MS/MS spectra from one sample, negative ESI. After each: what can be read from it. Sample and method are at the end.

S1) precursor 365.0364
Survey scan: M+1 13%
173.0088	100	C6H5O6-
112.9868	97	C4HO4-
142.9975	90	C5H3O5-
173.0443	88	C7H9O5-
99.0075	69	C4H3O3-
155.0343	48	C7H7O4-
71.0126	21	C3H3O2-
176.0171	16
57.0332	14	C3H5O-
73.0283	13	C3H5O2-
129.0185	13	C5H5O4-
304.2451	12
203.0270	12
164.8156	11
61.0154	9
Call: Best ion formula, uncertain: C12H13O13-. Another ion of the same compound would help confirm this. (p = 0.89). Observed at 4.5 min. Energy setting: 30.

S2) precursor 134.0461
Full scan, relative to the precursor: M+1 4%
134.0462	100	C5H4N5- precursor
107.0352	25	C4H3N4- (HCN lost)
92.0241	5	C4H2N3- (CH2N2 lost)
Call: Ion C5H4N5-, likely [M-H]- of C5H5N5; structure open. A better scan would help confirm this. (p = 0.91). Observed at 4.5 min. Energy setting: 30.
Chance of each structure for C5H5N5 [M-H]-: Adenine, Nc1nc[nH]c2ncnc1-2, p=0.29; 1H-Pyrazolo[3,4-d]pyrimidin-4-amine, Nc1ncnc2[nH]ncc12, p=0.06; other, p=0.65

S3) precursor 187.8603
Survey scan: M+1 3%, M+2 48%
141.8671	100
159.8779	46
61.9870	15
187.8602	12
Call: Reads as inorganic or metal-containing ion. (p = 0.80). Observed at 4.5 min. Energy setting: 30.

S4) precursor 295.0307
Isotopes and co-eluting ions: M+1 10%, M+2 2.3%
103.0025	100	C3H3O4-
59.0125	34	C2H3O2-
Call: Best ion formula, uncertain: C9H11O11-. A better scan would help confirm this. (p = 0.88). Observed at 4.4 min. Energy setting: 30.
Chance of each structure for C9H12O11 [M-H]-: O=C1OC(O)(CO)C(=O)OC(O)(CO)C(=O)OC1CO, p=0.10; O=COC1OC(OC(C(=O)O)C(=O)O)C(O)C(O)C1O, p=0.05; other, p=0.85

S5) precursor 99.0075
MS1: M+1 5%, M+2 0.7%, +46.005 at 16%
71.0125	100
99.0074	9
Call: Losses from the precursor: CO to 71.0125. By mass alone: 71.0125 C3H3O2-. Formula: undetermined. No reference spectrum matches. Observed at 4.4 min. Energy setting: 30.

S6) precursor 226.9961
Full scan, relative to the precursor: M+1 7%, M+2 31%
99.0076	100	C4H3O3-
112.9868	69	C4HO4-
111.0076	43	C5H3O3-
173.0083	29	C6H5O6- (H3ClO lost)
129.0182	24	C5H5O4- (CH3ClO3 lost)
71.0125	15	C3H3O2-
57.0333	12	C3H5O-
226.9966	12	C6H8ClO7- precursor
85.0282	12	C4H5O2-
83.0126	10	C4H3O2-
142.9977	9	C5H3O5- (CH5ClO2 lost)
73.0282	6	C3H5O2-
Call: Ion C6H8ClO7-, likely [M-H]- of C6H9ClO7; structure open. (p = 0.81). Observed at 4.4 min. Energy setting: 30.
Chance of each structure: O=C1OC(C(O)CO)C2(O)OC12O as [M+Cl]-, p=0.08; 5-[(1S)-1,2-dihydroxyethyl]-4-hydroperoxyoxolane-2,3-dione, O=C1OC(C(O)CO)C(OO)C1=O as [M+Cl]-, p=0.07; 5-[(1S)-1,2-dihydroxyethyl]-3,3-dihydroxyoxolane-2,4-dione, O=C1OC(C(O)CO)C(=O)C1(O)O as [M+Cl]-, p=0.06; O=C(O)C(O)C(O)C(Cl)C(O)C(=O)O as [M-H]- (in silico), p=0.04; other, p=0.75

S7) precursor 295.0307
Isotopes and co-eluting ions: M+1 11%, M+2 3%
103.0025	100	C3H3O4-
59.0125	36	C2H3O2-
Call: Best ion formula, uncertain: C9H11O11-. A better scan would help confirm this. (p = 0.88). Observed at 4.5 min. Energy setting: 30.
Chance of each structure for C9H12O11 [M-H]-: O=C1OC(O)(CO)C(=O)OC(O)(CO)C(=O)OC1CO, p=0.10; O=COC1OC(OC(C(=O)O)C(=O)O)C(O)C(O)C1O, p=0.05; other, p=0.85

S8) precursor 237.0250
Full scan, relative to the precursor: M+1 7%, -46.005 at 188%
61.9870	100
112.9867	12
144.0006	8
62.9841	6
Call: Reads as inorganic or metal-containing ion. (p = 0.80). Observed at 4.4 min. Energy setting: 30.

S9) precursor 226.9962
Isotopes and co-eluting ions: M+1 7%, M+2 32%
99.0076	100	C4H3O3-
112.9869	77	C4HO4-
111.0076	41	C5H3O3-
173.0084	28	C6H5O6- (H3ClO lost)
129.0183	24	C5H5O4- (CH3ClO3 lost)
71.0125	16	C3H3O2-
57.0332	15	C3H5O-
85.0282	13	C4H5O2-
226.9962	11	C6H8ClO7- precursor
83.0126	11	C4H3O2-
142.9975	9	C5H3O5- (CH5ClO2 lost)
73.0282	5	C3H5O2-
Call: Ion C6H8ClO7-, likely [M-H]- of C6H9ClO7; structure open. (p = 0.81). Observed at 4.5 min. Energy setting: 30.
Chance of each structure: O=C1OC(C(O)CO)C2(O)OC12O as [M+Cl]-, p=0.08; 5-[(1S)-1,2-dihydroxyethyl]-4-hydroperoxyoxolane-2,3-dione, O=C1OC(C(O)CO)C(OO)C1=O as [M+Cl]-, p=0.07; 5-[(1S)-1,2-dihydroxyethyl]-3,3-dihydroxyoxolane-2,4-dione, O=C1OC(C(O)CO)C(=O)C1(O)O as [M+Cl]-, p=0.06; O=C(O)C(O)C(O)C(Cl)C(O)C(=O)O as [M-H]- (in silico), p=0.04; other, p=0.75

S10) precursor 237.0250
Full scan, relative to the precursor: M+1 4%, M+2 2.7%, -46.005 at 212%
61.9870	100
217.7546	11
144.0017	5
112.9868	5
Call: Reads as inorganic or metal-containing ion. (p = 0.80). Observed at 4.5 min. Energy setting: 30.

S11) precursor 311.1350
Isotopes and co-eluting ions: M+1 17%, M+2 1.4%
265.1297	100
161.0443	40	C6H9O5-
101.0230	36	C4H5O3-
71.0125	18	C3H3O2-
59.0123	16	C2H3O2-
113.0231	12	C5H5O3-
311.1312	12	C12H23O9- precursor
226.1081	12
304.2492	10
269.1744	9
287.2826	9
113.0061	9
96.9579	8
Call: Best ion formula, uncertain: C12H23O9-. A better scan would help confirm this. (p = 0.69). Observed at 4.5 min. Energy setting: 30.

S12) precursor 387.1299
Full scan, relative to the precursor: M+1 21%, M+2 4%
179.0707	100	C10H11O3-
207.0658	18	C11H11O4-
225.1128	10	C12H17O4-
146.0366	9
161.0603	8	C10H9O2-
164.0474	8
Call: Ion C17H23O10-, likely [M-H]- of C17H24O10; structure open. (p = 0.87). Observed at 4.4 min. Energy setting: 30.

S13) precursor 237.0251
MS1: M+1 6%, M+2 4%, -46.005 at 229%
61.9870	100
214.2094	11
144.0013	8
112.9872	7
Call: Reads as inorganic or metal-containing ion. (p = 0.80). Observed at 4.5 min. Energy setting: 30.

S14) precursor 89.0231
89.0232	100	C3H5O3- precursor
59.0125	24	C2H3O2- (CH2O lost)
60.9917	10	CHO3- (C2H4 lost)
71.0125	8	C3H3O2- (H2O lost)
55.0512	5
Call: Ion C3H5O3-, likely [M-H]- of C3H6O3; structure open. (p = 0.81). Observed at 4.5 min. Energy setting: 30.
Chance of each structure for C3H6O3 [M-H]-: Glyceraldehyde, O=CC(O)CO, p=0.16; other, p=0.84

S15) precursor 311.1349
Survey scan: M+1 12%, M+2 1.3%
265.1297	100
101.0233	47	C4H5O3-
161.0447	41	C6H9O5-
71.0126	21	C3H3O2-
113.0235	11	C5H5O3-
226.1071	8
105.0179	8	C3H5O4-
218.2409	7
218.2215	7
73.0283	7	C3H5O2-
59.0125	7	C2H3O2-
233.0225	6
131.8929	5
Call: Composition C12H23O9-; not identified further. (p = 0.97). Observed at 4.4 min. Energy setting: 30.

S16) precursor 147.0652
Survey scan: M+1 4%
61.9870	100
85.0283	100	C4H5O2- (C2H6O2 lost)
147.0651	85	C6H11O4- precursor
103.0389	56	C4H7O3- (C2H4O lost)
101.0233	40	C4H5O3- (C2H6O lost)
59.0127	17	C2H3O2- (C4H8O2 lost)
57.0333	15	C3H5O- (C3H6O3 lost)
102.9480	14
87.9240	10
57.9359	7
Call: Composition C6H11O4-; not identified further. (p = 1.00). Observed at 4.4 min. Energy setting: 30.

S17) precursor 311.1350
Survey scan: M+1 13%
265.1293	100
101.0231	51	C4H5O3-
96.9590	47
71.0125	42	C3H3O2-
183.0125	19	C4H7O8-
59.0126	18	C2H3O2-
161.0437	17	C6H9O5-
113.0235	15	C5H5O3-
73.0279	14	C3H5O2-
Call: Composition C12H23O9-; not identified further. (p = 0.97). Observed at 4.4 min. Energy setting: 30.

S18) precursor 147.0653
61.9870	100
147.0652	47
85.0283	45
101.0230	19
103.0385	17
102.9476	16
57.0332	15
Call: Composition C6H11O4-; not identified further. The spectrum may be mixed. Observed at 4.5 min. Energy setting: 30.

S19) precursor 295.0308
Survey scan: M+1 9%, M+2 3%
103.0025	100	C3H3O4-
59.0125	34	C2H3O2-
Call: Best ion formula, uncertain: C9H11O11-. A better scan would help confirm this. (p = 0.83). Observed at 4.5 min. Energy setting: 30.
Chance of each structure for C9H12O11 [M-H]-: O=COC1OC(OC(C(=O)O)C(=O)O)C(O)C(O)C1O, p=0.17; O=C1OC(O)(CO)C(=O)OC(O)(CO)C(=O)OC1CO, p=0.07; other, p=0.76

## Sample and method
Source: Arabidopsis thaliana
Acquired on: Thermo Q Exactive HF hybrid Orbitrap
Preparation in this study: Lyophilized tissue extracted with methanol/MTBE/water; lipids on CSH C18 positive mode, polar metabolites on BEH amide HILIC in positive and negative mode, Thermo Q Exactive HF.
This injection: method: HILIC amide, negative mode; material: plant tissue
Data set: Arabidopsis Nit1 knockout metabolomics
Accession: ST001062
